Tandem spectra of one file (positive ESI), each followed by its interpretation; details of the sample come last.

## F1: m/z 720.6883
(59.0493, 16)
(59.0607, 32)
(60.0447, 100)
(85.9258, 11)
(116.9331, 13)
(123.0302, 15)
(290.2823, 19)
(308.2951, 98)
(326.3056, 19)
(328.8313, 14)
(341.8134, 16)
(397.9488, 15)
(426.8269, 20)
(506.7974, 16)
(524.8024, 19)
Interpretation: Small ions: 60.0447 C2H6NO+, 59.0607 C2H7N2+, 59.0493 C3H7O+. Formula: undetermined. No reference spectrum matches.

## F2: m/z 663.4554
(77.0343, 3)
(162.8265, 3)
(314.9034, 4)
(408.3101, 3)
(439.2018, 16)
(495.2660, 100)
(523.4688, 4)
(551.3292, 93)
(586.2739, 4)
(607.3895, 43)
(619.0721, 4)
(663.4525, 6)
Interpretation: [M+H]+ of C42H63O4P, probably Tris(2,4-di-tert-butylphenyl)phosphate, CC(C)(C)c1ccc(OP(=O)(Oc2ccc(C(C)(C)C)cc2C(C)(C)C)Oc2ccc(C(C)(C)C)cc2C(C)(C)C)c(C(C)(C)C)c1. Likely class: Organic phosphoric acids and derivatives. Estimated probability 0.80.
Possible structures for C42H63O4P [M+H]+ (probability): Tris(2,4-di-tert-butylphenyl)phosphate, CC(C)(C)c1ccc(OP(=O)(Oc2ccc(C(C)(C)C)cc2C(C)(C)C)Oc2ccc(C(C)(C)C)cc2C(C)(C)C)c(C(C)(C)C)c1: 0.80; tris(3,5-ditert-butylphenyl) phosphate, CC(C)(C)c1cc(OP(=O)(Oc2cc(C(C)(C)C)cc(C(C)(C)C)c2)Oc2cc(C(C)(C)C)cc(C(C)(C)C)c2)cc(C(C)(C)C)c1: 0.04; something else: 0.16
Peak assignments: 439.2018 = C26H32O4P+; 495.2660 = C30H40O4P+; 551.3292 = C34H48O4P+; 607.3895 = C38H56O4P+ (C4H8 lost); 663.4525 = C42H64O4P+ precursor

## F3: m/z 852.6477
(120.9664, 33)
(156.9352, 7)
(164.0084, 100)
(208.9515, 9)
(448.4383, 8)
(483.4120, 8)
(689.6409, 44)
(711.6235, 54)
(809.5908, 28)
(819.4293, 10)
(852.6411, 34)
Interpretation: Ion C47H92NNaO8P+, likely [M+Na]+ of C47H92NO8P; structure open. Likely class: Glycerophospholipids. Estimated probability 0.89.
Peak assignments: 164.0084 = C2H8NNaO4P+; 689.6409 = C43H86NaO4+; 852.6411 = C47H92NNaO8P+ precursor

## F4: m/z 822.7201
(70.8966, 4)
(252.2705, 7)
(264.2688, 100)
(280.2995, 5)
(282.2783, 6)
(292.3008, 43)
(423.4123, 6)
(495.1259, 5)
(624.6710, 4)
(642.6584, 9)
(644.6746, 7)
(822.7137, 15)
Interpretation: A weak lead: HexCer 44:1;O2, C50H97NO8, [M+H-H2O]+. Estimated probability 0.50.
Peak assignments: 264.2688 = C18H34N+; 280.2995 = C19H38N+; 282.2783 = C18H36NO+; 292.3008 = C20H38N+; 642.6584 = C44H84NO+; 822.7137 = C50H96NO7+ precursor

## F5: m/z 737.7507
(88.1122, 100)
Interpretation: Small ions: 88.1122 C5H14N+. Formula candidates: C47H97N2O3+ 0.52. If right, neutral C47H96N2O3, [M+H]+. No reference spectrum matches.

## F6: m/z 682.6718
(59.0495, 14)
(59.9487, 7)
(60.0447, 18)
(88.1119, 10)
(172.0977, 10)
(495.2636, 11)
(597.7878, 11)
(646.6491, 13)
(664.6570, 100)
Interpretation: Losses from the precursor: 2 H2O to 646.6491. Small ions: 172.0977 C8H14NO3+, 88.1119 C5H14N+, 60.0447 C2H6NO+, 59.0495 C3H7O+. Formula: undetermined. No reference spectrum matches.

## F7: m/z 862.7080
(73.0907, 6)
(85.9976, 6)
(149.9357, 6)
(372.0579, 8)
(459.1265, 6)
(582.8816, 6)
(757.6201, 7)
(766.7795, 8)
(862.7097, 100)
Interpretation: Ion formula C50H97NNaO8+; adduct and structure open. Another ion of the same compound would help confirm this.

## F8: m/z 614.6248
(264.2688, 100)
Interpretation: A weak lead: Cer 42:1;O2, C42H83NO3, [M+H-2H2O]+. Another ion of the same compound would help confirm this. Estimated probability 0.55.
Peak assignments: 264.2688 = C18H34N+

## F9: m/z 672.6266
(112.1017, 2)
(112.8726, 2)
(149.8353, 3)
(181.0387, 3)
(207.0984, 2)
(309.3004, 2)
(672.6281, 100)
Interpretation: Ion formula C42H83NNaO3+; adduct and structure open. Another ion of the same compound would help confirm this.

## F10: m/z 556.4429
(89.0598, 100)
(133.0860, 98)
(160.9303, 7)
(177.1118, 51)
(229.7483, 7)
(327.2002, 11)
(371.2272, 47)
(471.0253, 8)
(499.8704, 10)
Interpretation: Likely Octaethylene glycol monododecyl ether, CCCCCCCCCCCCOCCOCCOCCOCCOCCOCCOCCOCCO or a close isomer (C28H58O9, [M+NH4]+). Likely class: Organooxygen compounds. Estimated probability 0.74.
Possible structures for C28H58O9 [M+NH4]+ (probability): Octaethylene glycol monododecyl ether, CCCCCCCCCCCCOCCOCCOCCOCCOCCOCCOCCOCCO: 0.74; something else: 0.26
Peak assignments: 89.0598 = C4H9O2+; 133.0860 = C6H13O3+; 177.1118 = C8H17O4+; 327.2002 = C14H31O8+; 371.2272 = C16H35O9+

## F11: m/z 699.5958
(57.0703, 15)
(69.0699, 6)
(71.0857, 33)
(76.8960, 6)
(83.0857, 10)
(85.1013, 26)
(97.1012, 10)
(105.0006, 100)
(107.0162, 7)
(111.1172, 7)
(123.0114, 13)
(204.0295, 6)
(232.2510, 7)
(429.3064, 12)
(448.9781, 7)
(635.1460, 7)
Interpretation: Ion C42H83O5S+, likely [M+H]+ of C42H82O5S; structure open. Likely class: Carboxylic acids and derivatives. Estimated probability 0.86.
Possible structures for C42H82O5S [M+H]+ (probability): octadecyl 3-(3-octadecoxy-3-oxopropyl)sulfinylpropanoate, CCCCCCCCCCCCCCCCCCOC(=O)CCS(=O)CCC(=O)OCCCCCCCCCCCCCCCCCC: 0.30; CC(C)CCCCCCCCCCCCCCCOC(=O)CC[S+]([O-])CCC(=O)OCCCCCCCCCCCCCCCC(C)C (in silico): 0.03; something else: 0.67
Peak assignments: 57.0703 = C4H9+; 69.0699 = C5H9+; 71.0857 = C5H11+; 83.0857 = C6H11+; 85.1013 = C6H13+; 97.1012 = C7H13+; 105.0006 = C3H5O2S+; 107.0162 = C3H7O2S+; 111.1172 = C8H15+; 123.0114 = C3H7O3S+

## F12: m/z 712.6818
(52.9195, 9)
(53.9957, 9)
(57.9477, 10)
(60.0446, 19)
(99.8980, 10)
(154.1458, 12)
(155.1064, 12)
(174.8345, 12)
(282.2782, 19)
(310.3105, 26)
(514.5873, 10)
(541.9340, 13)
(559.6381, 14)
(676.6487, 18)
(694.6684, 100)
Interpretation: Likely the lipid Cer 44:0;O4 (C44H89NO5, [M+H]+). Estimated probability 0.73.
Peak assignments: 60.0446 = C2H6NO+; 155.1064 = C9H15O2+; 282.2782 = C18H36NO+; 310.3105 = C20H40NO+; 694.6684 = C44H88NO4+ (H2O lost)

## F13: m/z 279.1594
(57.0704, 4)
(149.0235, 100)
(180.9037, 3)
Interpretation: Ion C16H23O4+, likely [M+H]+ of C16H22O4; structure open. Likely class: Benzene and substituted derivatives. Estimated probability 0.77.
Possible structures for C16H22O4 [M+H]+ (probability): Dibutyl phthalate, CCCCOC(=O)c1ccccc1C(=O)OCCCC: 0.47; Octyl hydrogen phthalate, CCCCCCCCOC(=O)c1ccccc1C(=O)O: 0.11; Diisobutyl phthalate, CC(C)COC(=O)c1ccccc1C(=O)OCC(C)C: 0.06; Butyl isobutyl phthalate, CCCCOC(=O)c1ccccc1C(=O)OCC(C)C: 0.05; something else: 0.31
Peak assignments: 149.0235 = C8H5O3+

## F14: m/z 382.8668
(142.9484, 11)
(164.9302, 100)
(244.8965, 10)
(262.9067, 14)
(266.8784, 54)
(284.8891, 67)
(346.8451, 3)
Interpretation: Likely inorganic or metal-containing ion. Estimated probability 0.80.

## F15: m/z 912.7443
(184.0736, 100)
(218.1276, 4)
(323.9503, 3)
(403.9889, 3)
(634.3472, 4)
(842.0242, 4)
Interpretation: Tentative composition C53H103NO8P+. Likely class: Glycerophospholipids. Estimated probability 0.72.
Peak assignments: 184.0736 = C5H15NO4P+

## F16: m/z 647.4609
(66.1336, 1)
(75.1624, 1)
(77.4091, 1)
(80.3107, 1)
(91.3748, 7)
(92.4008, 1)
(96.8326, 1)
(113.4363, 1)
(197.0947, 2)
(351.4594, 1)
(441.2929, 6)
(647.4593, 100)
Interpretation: Tentative composition C42H64O3P+. This scan alone may not settle the call.

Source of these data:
Organism: Homo sapiens
MS platform: Thermo Q Exactive Orbitrap
Preparation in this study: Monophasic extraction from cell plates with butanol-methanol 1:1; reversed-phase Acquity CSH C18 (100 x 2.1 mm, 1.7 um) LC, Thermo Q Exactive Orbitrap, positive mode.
Sample: genotype: THEM6 knockout 1 (CRISPR); extract: butanol-methanol 1:1; material: prostate cancer cells; strain: 22Rv1; condition: 22rv1_T6_KO1
Title: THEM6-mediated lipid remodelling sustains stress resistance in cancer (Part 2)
